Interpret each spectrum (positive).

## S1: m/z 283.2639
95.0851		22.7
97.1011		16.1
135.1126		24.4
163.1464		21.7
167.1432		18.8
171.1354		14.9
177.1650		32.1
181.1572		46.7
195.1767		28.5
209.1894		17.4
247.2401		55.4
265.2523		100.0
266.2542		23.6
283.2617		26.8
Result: Ion formula C18H35O2+; adduct and structure open. Eluted at 328 s.

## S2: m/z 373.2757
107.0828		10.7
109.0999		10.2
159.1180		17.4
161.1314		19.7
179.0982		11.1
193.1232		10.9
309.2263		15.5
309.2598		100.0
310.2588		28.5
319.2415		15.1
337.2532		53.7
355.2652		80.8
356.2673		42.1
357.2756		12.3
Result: Precursor loses H2O to 355.2652, CH2O2 + H2O to 309.2598. Formula: undetermined. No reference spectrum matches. Eluted at 334 s.

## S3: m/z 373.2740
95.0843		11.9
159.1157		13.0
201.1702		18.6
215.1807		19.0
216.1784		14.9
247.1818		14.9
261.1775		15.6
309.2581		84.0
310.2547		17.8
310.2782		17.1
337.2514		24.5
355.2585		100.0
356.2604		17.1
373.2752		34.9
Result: Ion formula C24H37O3+; adduct and structure open. Eluted at 334 s.

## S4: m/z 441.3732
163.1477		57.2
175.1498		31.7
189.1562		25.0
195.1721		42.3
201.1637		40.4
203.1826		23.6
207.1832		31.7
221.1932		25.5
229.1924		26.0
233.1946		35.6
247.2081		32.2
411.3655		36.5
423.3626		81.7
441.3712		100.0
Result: Ion formula C30H49O2+; adduct and structure open. Some main peaks are unassigned, so the spectrum may be mixed. Eluted at 337 s.

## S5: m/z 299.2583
81.0699		19.3 <C6H9+>
83.0850		13.9 <C6H11+>
97.0997		22.6
107.0844		12.7
109.1014		18.6 <C8H13+>
125.1318		14.4 <C9H17+>
141.1270		100.0 <C9H17O+>
235.2427		14.3 <C17H31+ loss of CH2O2 + H2O>
245.2285		28.8
253.2515		29.1 <C17H33O+ loss of CH2O2>
254.2556		20.7
263.2387		22.8
281.2471		22.5 <C18H33O2+ loss of H2O>
299.2575		57.4 <C18H35O3+ precursor>
Result: C18H35O3+; most likely C18H34O3 as [M+H]+. No structure assigned. Estimated probability 0.87. Eluted at 339 s.
Ranked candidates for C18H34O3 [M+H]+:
  10-Oxooctadecanoic acid, CCCCCCCCC(=O)CCCCCCCCC(=O)O, p=0.26
  FA 18:1+1O, CCCCCCCCC1OC1CCCCCCCC(=O)O, p=0.05
  other, p=0.69

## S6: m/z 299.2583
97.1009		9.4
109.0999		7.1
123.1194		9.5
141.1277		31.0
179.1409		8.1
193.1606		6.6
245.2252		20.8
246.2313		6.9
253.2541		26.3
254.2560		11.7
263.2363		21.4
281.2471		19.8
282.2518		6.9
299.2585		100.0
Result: Ion formula C18H35O3+; adduct and structure open. A better scan would help confirm this. Eluted at 340 s.

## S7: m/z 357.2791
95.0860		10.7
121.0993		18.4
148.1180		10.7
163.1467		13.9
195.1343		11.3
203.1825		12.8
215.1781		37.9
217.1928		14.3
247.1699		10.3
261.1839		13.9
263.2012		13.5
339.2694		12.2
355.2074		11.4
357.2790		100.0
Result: Ion formula C24H37O2+; adduct and structure open. Eluted at 342 s.

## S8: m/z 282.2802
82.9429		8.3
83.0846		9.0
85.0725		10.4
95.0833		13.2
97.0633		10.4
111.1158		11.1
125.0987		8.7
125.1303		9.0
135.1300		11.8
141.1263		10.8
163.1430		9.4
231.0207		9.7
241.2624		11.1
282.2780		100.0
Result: Ion formula probably C18H36NO+. A better scan would help confirm this. Eluted at 383 s.

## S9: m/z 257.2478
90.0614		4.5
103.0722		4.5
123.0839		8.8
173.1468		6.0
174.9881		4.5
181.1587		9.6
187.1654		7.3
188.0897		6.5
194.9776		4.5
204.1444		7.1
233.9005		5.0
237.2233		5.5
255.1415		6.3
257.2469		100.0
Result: Ion formula C16H33O2+; adduct and structure open. A better scan would help confirm this. Eluted at 411 s.

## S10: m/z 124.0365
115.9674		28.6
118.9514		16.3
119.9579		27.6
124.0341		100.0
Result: Ion formula probably C4H7NNaO2+. A better scan would help confirm this. Eluted at 420 s.

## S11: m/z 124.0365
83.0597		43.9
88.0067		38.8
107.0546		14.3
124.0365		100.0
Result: Ion formula probably C4H7NNaO2+. A better scan would help confirm this. Eluted at 446 s.

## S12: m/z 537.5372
281.2947		38.6 <C18H37N2+>
282.2790		100.0 <C18H36NO+>
283.2852		15.8
284.2888		4.0
299.3037		90.1
300.3112		14.5
537.5376		96.3 <C34H69N2O2+ precursor>
Result: [M+H]+ of C34H68N2O2; a weak lead is N-[2-(hexadecanoylamino)ethyl]hexadecanamide, CCCCCCCCCCCCCCCC(=O)NCCNC(=O)CCCCCCCCCCCCCCC or something close to it. A better scan would help confirm this. Estimated probability 0.52. Eluted at 448 s.
Ranked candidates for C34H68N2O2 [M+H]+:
  N-[2-(hexadecanoylamino)ethyl]hexadecanamide, CCCCCCCCCCCCCCCC(=O)NCCNC(=O)CCCCCCCCCCCCCCC, p=0.52
  other, p=0.48

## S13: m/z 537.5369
281.2945		48.4 <C18H37N2+>
282.2795		95.5 <C18H36NO+>
283.2820		28.0
299.3065		81.6 <C18H39N2O+>
300.3129		16.9
301.3201		5.1 <C18H41N2O+>
537.5364		100.0 <C34H69N2O2+ precursor>
Result: [M+H]+ of C34H68N2O2; a weak lead is N-[2-(hexadecanoylamino)ethyl]hexadecanamide, CCCCCCCCCCCCCCCC(=O)NCCNC(=O)CCCCCCCCCCCCCCC or something close to it. Likely class: Fatty Acyls. Estimated probability 0.65. Eluted at 449 s.
Ranked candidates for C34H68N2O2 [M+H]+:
  N-[2-(hexadecanoylamino)ethyl]hexadecanamide, CCCCCCCCCCCCCCCC(=O)NCCNC(=O)CCCCCCCCCCCCCCC, p=0.65
  other, p=0.35

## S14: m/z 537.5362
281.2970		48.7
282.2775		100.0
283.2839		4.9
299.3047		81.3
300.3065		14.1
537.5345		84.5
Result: Ion formula C34H69N2O2+; adduct and structure open. A better scan would help confirm this. Eluted at 450 s.

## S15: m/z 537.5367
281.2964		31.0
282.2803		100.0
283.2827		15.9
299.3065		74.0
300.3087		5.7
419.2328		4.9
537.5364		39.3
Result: Ion formula C34H69N2O2+; adduct and structure open. A better scan would help confirm this. Eluted at 451 s.

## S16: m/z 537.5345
281.3003		21.7
282.2787		100.0 <C18H36NO+>
283.2810		20.3
299.3034		46.9
300.3079		6.2
537.5374		30.5 <C34H69N2O2+ precursor>
Result: [M+H]+ of C34H68N2O2; a weak lead is N-[2-(hexadecanoylamino)ethyl]hexadecanamide, CCCCCCCCCCCCCCCC(=O)NCCNC(=O)CCCCCCCCCCCCCCC or something close to it. Likely class: Fatty Acyls. A better scan would help confirm this. Estimated probability 0.63. Eluted at 452 s.
Ranked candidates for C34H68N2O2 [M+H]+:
  N-[2-(hexadecanoylamino)ethyl]hexadecanamide, CCCCCCCCCCCCCCCC(=O)NCCNC(=O)CCCCCCCCCCCCCCC, p=0.63
  other, p=0.37

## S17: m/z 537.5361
254.2469		4.7 <C16H32NO+>
281.2938		19.6
282.2791		100.0 <C18H36NO+>
283.2826		30.4
299.3065		40.3 <C18H39N2O+>
300.3089		8.6
537.5395		30.8 <C34H69N2O2+ precursor>
Result: [M+H]+ of C34H68N2O2; a weak lead is N-[2-(hexadecanoylamino)ethyl]hexadecanamide, CCCCCCCCCCCCCCCC(=O)NCCNC(=O)CCCCCCCCCCCCCCC or something close to it. Likely class: Fatty Acyls. A better scan would help confirm this. Estimated probability 0.63. Eluted at 452 s.
Ranked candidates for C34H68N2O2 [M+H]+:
  N-[2-(hexadecanoylamino)ethyl]hexadecanamide, CCCCCCCCCCCCCCCC(=O)NCCNC(=O)CCCCCCCCCCCCCCC, p=0.63
  other, p=0.37

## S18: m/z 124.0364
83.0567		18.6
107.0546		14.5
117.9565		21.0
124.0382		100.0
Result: Ion formula probably C4H7NNaO2+. A better scan would help confirm this. Eluted at 455 s.

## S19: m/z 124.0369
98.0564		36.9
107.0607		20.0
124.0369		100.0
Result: Ion formula probably C4H7NNaO2+. A better scan would help confirm this. Eluted at 458 s.

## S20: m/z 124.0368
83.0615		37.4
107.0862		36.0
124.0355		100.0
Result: Ion formula probably C4H7NNaO2+. A better scan would help confirm this. Eluted at 458 s.

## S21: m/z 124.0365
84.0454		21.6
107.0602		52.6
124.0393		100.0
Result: Ion formula probably C4H7NNaO2+. A better scan would help confirm this. Eluted at 459 s.

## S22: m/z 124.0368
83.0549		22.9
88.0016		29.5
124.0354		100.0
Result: Ion formula probably C4H7NNaO2+. A better scan would help confirm this. Eluted at 462 s.

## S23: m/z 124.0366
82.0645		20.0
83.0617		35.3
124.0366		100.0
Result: Ion formula probably C4H7NNaO2+. A better scan would help confirm this. Eluted at 464 s.

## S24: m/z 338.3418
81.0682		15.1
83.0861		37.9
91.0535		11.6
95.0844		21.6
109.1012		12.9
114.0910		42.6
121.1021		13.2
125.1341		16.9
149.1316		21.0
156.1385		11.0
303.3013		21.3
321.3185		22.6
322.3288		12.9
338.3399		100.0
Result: Ion formula C22H44NO+; adduct and structure open. Eluted at 469 s.

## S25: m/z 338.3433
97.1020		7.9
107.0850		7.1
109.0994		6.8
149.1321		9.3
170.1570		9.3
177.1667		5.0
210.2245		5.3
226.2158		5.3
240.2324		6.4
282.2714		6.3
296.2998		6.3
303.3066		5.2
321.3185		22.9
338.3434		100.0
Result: Precursor loses H2O + NH3 to 303.3066. Fragments with one fitting formula: 107.0850 C8H11+. Formula: undetermined. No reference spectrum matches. Eluted at 470 s.

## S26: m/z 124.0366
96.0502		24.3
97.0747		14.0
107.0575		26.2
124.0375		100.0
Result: Ion formula probably C4H7NNaO2+. A better scan would help confirm this. Eluted at 475 s.

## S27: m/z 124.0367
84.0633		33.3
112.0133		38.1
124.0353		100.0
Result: Ion formula probably C4H7NNaO2+. A better scan would help confirm this. Eluted at 475 s.

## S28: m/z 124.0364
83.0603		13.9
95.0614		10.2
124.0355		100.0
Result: Ion formula probably C4H7NNaO2+. A better scan would help confirm this. Eluted at 485 s.

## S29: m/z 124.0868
83.0604		8.7 <C4H7N2+ loss of C2H3N>
107.0848		3.8
124.0868		100.0 <C6H10N3+ precursor>
Result: Ion formula C6H10N3+; adduct and structure open. Likely class: Diazines. A better scan would help confirm this. Estimated probability 0.97. Eluted at 488 s.
